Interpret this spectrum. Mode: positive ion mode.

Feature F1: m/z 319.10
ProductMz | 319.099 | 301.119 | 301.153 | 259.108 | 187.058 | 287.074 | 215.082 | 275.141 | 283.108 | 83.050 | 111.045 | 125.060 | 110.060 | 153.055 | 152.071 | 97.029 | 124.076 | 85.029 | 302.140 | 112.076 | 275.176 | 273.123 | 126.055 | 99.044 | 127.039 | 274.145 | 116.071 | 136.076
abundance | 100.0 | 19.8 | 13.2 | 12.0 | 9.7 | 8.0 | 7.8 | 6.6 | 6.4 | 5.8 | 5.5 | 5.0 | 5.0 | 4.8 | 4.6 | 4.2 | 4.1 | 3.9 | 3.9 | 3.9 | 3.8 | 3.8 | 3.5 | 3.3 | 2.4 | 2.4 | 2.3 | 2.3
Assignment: Small ions: 153.055 C8H9O3+, 152.071 C8H10NO2+, 136.076 C8H10NO+, 127.039 C6H7O3+, 126.055 C6H8NO2+, 125.060 C7H9O2+, 124.076 C7H10NO+, 116.071 C5H10NO2+, 112.076 C6H10NO+, 111.045 C6H7O2+, 110.060 C6H8NO+, 99.044 C5H7O2+, 97.029 C5H5O2+, 85.029 C4H5O2+, 83.050 C5H7O+. Observed at 39 s.

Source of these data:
Source given for the study: environmental samples
Instrument: Q Exactive
This injection: material: reef seawater dissolved organic matter (PPL extract); setting: coral reef, Moorea; extract: solid-phase extraction (PPL)
Project: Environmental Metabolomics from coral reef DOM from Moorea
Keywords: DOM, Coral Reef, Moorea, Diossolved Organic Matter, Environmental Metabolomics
